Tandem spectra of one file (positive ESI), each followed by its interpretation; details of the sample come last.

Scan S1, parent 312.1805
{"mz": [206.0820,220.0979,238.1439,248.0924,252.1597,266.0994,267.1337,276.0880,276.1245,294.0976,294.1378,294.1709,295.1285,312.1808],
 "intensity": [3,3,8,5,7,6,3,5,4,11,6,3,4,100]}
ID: Reads as calcium adduct ion (CaC10H30N3O5+). (p = 0.51). Eluted at 2.5 min.

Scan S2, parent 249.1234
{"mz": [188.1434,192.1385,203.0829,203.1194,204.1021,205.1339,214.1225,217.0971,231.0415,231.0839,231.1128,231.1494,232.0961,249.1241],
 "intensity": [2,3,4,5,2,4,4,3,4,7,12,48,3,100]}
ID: Composition C13H17N2O3+; not identified further. A better scan would help confirm this. Eluted at 2.5 min.

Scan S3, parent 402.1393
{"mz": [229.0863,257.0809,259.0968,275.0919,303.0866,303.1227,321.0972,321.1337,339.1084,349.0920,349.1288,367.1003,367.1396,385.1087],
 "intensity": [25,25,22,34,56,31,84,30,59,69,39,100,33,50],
 "assignment": ["C14H13O3+","C15H13O4+","C15H15O4+","C15H15O5+","C16H15O6+ (CH9NO4 lost)","","C16H17O7+ (CH7NO3 lost)","","C16H19O8+ (CH5NO2 lost)","C17H17O8+ (2 H2O + NH3 lost)","","","",""]}
ID: C17H24NO10+; most likely C17H20O10 as [M+NH4]+. No structure assigned. (p = 0.98). Eluted at 2.5 min.

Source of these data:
Source given for the study: environmental samples
Instrument: Q Exactive
Preparation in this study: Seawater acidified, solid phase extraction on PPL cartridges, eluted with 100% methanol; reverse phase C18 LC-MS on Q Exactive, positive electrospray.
Extract: solid phase extraction (PPL), methanol
Material: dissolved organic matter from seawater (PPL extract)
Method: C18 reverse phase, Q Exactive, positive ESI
Dataset: Lab ETNP 2017 and 2018
Repository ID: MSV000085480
